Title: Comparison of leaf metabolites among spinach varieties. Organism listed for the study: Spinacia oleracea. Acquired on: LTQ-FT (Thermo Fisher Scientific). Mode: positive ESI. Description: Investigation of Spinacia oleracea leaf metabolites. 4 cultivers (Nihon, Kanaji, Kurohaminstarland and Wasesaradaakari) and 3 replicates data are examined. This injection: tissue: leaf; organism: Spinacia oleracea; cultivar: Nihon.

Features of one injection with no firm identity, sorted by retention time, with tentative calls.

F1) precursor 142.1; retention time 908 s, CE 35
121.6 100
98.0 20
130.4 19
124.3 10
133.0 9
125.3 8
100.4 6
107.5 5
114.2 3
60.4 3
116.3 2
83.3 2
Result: Ion formula probably C6H12N3O+. The call may need more than this one scan.

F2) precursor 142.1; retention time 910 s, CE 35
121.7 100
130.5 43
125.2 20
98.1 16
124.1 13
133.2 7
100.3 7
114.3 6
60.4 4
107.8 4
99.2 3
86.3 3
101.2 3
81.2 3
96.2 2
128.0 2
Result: Ion formula probably C6H12N3O+. The call may need more than this one scan.

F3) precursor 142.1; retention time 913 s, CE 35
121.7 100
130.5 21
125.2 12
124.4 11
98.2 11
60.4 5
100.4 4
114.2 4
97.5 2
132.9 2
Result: Ion formula probably C6H12N3O+. The call may need more than this one scan.

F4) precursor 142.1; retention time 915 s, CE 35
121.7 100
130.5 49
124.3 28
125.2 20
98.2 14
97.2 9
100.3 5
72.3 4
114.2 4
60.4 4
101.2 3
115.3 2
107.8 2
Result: Ion formula probably C6H12N3O+. The call may need more than this one scan.

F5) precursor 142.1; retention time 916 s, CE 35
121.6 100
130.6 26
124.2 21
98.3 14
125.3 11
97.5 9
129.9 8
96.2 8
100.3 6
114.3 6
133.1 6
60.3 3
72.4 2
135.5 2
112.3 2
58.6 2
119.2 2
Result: Ion formula probably C6H12N3O+. The call may need more than this one scan.

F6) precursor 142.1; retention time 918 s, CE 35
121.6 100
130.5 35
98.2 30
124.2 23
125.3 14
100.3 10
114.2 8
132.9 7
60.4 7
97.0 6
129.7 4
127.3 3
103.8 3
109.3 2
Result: Ion formula probably C6H12N3O+. The call may need more than this one scan.

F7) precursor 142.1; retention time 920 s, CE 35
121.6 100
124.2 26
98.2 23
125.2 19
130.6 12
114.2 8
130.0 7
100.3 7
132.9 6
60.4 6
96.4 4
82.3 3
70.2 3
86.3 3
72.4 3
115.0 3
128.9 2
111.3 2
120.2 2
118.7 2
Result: Ion formula probably C6H12N3O+. The call may need more than this one scan.

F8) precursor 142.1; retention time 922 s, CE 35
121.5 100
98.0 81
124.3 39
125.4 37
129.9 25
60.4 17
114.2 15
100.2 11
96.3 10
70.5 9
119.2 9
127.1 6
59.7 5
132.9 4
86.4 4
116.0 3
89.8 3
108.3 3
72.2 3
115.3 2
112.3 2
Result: Ion formula probably C6H12N3O+. The call may need more than this one scan.

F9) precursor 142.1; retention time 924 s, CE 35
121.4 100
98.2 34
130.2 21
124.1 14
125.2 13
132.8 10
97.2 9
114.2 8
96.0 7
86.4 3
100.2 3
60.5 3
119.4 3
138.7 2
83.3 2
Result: Ion formula probably C6H12N3O+. The call may need more than this one scan.

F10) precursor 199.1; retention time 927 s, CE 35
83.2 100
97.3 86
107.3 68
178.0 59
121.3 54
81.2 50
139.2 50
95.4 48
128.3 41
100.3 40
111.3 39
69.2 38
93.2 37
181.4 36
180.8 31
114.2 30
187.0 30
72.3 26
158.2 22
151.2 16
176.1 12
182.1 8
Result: Ion formula probably C9H15N2O3+. The call may need more than this one scan.

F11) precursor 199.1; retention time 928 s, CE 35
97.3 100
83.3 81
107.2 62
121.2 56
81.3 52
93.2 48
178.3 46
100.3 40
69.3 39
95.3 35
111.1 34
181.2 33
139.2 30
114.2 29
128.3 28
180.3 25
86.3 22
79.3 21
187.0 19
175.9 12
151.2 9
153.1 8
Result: Ion formula probably C9H15N2O3+. The call may need more than this one scan.

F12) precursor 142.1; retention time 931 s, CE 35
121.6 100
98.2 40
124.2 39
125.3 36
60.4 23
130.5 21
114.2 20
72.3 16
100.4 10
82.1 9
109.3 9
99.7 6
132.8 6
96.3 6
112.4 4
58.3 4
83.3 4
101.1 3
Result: Ion formula probably C6H12N3O+. The call may need more than this one scan.

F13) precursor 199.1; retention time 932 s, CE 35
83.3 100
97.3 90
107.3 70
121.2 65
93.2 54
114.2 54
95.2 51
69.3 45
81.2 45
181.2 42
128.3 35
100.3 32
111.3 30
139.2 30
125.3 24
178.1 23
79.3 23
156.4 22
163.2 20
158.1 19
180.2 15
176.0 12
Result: Ion formula probably C9H15N2O3+. The call may need more than this one scan.

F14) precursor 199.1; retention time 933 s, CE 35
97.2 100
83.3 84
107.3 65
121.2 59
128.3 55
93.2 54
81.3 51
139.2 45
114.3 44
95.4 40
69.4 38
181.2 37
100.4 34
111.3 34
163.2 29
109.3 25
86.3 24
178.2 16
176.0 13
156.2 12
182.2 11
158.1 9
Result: Ion formula probably C9H15N2O3+. The call may need more than this one scan.

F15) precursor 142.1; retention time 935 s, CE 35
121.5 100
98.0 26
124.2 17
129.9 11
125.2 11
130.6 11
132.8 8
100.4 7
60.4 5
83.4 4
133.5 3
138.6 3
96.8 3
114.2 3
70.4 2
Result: Ion formula probably C6H12N3O+. The call may need more than this one scan.

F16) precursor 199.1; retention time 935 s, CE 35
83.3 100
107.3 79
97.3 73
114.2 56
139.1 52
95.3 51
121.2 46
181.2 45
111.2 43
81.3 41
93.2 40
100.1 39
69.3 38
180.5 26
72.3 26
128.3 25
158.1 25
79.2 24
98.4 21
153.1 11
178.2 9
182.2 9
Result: Ion formula probably C9H15N2O3+. The call may need more than this one scan.

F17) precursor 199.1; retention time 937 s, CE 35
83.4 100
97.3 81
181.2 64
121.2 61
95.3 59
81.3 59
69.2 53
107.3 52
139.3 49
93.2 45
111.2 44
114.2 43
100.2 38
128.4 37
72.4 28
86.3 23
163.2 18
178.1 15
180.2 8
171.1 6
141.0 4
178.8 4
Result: Ion formula probably C9H15N2O3+. The call may need more than this one scan.

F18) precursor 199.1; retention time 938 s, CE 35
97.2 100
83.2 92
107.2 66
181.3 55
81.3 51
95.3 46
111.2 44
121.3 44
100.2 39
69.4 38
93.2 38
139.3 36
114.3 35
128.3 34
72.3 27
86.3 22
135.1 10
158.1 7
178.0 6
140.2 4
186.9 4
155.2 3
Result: Ion formula probably C9H15N2O3+. The call may need more than this one scan.

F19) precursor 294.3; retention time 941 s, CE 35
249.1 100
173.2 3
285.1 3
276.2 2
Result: Ion formula probably C15H36NO4+. The call may need more than this one scan.

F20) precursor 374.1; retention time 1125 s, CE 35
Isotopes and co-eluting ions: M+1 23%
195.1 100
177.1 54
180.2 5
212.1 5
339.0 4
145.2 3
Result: Ion formula probably C16H24NO9+. The call may need more than this one scan.

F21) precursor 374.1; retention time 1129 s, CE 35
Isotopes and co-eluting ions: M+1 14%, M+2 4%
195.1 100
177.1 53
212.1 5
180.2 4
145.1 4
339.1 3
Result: Ion formula probably C16H24NO9+. The call may need more than this one scan.

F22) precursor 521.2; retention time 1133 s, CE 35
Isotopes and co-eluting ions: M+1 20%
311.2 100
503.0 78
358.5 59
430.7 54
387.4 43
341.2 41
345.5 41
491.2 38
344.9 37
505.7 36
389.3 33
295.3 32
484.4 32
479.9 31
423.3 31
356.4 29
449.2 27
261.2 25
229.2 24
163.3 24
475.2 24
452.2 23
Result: Ion formula probably C26H33O11+. The call may need more than this one scan.
